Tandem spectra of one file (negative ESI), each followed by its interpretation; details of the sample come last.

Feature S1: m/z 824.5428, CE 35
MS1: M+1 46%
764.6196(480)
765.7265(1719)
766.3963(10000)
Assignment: Tentative composition C45H79NO10P-. A better scan would help confirm this. Some main peaks are unassigned, so the spectrum may be mixed. tR 4983 s.

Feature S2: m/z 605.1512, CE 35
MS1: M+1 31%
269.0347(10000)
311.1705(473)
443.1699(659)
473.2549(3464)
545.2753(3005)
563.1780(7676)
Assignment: Tentative composition C28H29O15-. A better scan would help confirm this. Some main peaks are unassigned, so the spectrum may be mixed. tR 4989 s.

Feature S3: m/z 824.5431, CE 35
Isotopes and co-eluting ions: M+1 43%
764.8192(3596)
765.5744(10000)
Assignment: Tentative composition C45H79NO10P-. A better scan would help confirm this. tR 4991 s.

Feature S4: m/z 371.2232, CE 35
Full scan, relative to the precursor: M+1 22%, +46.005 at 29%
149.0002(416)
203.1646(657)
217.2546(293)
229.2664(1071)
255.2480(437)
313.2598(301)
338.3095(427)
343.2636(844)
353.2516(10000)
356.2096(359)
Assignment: Tentative composition C23H31O4-. A better scan would help confirm this. Some main peaks are unassigned, so the spectrum may be mixed. tR 4992 s.

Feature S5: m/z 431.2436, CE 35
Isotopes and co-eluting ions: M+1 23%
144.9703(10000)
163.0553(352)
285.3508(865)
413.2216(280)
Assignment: Tentative composition C25H35O6-. A better scan would help confirm this. Some main peaks are unassigned, so the spectrum may be mixed. tR 4993 s.

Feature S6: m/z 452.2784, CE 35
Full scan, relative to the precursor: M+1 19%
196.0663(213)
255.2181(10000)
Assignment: Tentative composition C21H43NO7P-. A better scan would help confirm this. tR 4994 s.

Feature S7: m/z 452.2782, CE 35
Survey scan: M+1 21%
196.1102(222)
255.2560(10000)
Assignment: Tentatively the lipid LPE 16:0 (C21H44NO7P, [M-H]-). A better scan would help confirm this. (p = 0.53). tR 4996 s.

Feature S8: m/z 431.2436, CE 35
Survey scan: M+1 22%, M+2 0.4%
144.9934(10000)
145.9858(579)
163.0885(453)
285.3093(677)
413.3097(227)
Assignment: Tentative composition C25H35O6-. A better scan would help confirm this. Some main peaks are unassigned, so the spectrum may be mixed. tR 4998 s.

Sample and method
Listed for the study as a whole: Petroselinum crispum, blank sample
Instrument: LTQ-FT (Thermo Fisher Scientific)
Run details: organism: Petroselinum crispum; cultivar: Paramount; treatment: greenhouse grown, 34S labeled
Study: LC-MS analysis of parsley
Accession: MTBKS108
